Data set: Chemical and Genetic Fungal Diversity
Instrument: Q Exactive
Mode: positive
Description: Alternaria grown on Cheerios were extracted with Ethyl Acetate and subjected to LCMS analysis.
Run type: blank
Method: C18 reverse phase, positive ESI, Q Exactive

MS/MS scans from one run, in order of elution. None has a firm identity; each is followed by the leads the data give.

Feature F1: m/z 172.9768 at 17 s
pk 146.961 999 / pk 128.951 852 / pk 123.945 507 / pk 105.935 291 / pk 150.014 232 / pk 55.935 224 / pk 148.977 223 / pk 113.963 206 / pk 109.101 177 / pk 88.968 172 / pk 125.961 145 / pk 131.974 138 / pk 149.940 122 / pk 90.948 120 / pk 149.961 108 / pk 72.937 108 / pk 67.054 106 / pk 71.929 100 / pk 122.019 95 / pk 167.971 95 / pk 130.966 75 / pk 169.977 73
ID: Likely inorganic or metal-containing ion.

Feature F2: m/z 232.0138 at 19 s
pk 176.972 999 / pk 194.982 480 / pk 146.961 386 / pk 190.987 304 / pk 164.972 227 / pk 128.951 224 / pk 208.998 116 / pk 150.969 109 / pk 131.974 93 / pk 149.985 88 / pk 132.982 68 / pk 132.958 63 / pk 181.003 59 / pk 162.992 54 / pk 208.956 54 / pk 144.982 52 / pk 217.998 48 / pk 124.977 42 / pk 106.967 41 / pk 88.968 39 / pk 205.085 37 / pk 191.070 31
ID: Likely inorganic or metal-containing ion.

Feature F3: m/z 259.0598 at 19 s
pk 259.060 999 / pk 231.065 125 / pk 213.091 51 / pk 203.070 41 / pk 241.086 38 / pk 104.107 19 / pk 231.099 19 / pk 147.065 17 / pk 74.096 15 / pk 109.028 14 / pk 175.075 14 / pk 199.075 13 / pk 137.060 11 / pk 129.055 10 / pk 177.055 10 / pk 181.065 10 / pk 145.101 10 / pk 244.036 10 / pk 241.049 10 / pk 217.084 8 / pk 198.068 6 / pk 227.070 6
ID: Tentative composition C14H11O5+.
Assigned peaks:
  259.060 C14H11O5+ (precursor)
  241.049 C14H9O4+ loss of H2O
  231.065 C13H11O4+ loss of CO
  203.070 C12H11O3+ loss of C2O2
  181.065 C13H9O+ loss of CH2O4
  177.055 C10H9O3+ loss of C4H2O2
  175.075 C11H11O2+ loss of C3O3
  109.028 C6H5O2+ loss of C8H6O3

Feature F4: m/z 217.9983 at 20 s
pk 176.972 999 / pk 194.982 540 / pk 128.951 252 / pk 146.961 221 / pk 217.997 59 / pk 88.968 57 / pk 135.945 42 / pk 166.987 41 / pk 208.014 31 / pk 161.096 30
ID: Likely inorganic or metal-containing ion.

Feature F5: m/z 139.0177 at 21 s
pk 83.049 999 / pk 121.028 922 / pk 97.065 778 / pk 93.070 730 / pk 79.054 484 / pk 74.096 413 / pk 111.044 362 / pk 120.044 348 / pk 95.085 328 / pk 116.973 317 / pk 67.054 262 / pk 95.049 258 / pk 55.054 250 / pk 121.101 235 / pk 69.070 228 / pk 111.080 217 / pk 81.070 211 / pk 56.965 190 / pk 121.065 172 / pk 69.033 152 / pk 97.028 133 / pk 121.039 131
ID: Low-mass fragments fit 55.054 C4H7+.

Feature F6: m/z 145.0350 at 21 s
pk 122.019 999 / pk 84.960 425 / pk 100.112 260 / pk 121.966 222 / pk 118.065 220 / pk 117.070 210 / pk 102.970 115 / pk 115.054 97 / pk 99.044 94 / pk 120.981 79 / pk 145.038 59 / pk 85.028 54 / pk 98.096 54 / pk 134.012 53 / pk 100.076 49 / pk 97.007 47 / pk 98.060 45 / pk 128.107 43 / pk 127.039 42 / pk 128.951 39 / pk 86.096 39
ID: Low-mass fragments fit 99.044 C5H7O2+, 85.028 C4H5O2+.

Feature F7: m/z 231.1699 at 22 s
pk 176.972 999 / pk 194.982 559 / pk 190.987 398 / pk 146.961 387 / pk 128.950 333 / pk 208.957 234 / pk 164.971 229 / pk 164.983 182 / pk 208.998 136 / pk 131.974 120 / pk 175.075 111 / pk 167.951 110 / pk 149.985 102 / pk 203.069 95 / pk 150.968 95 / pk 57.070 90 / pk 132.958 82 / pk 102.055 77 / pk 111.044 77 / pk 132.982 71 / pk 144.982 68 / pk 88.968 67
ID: The ion is C11H23N2O3+. A better scan would help confirm this. Much of the strong signal is not assigned to this ion.

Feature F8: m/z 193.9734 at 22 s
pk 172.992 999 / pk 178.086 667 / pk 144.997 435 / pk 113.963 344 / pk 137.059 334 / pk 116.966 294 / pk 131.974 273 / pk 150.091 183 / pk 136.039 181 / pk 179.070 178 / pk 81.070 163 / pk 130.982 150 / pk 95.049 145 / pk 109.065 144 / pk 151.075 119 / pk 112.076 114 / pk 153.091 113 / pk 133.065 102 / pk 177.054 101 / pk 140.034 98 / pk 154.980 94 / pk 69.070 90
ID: Unassigned.
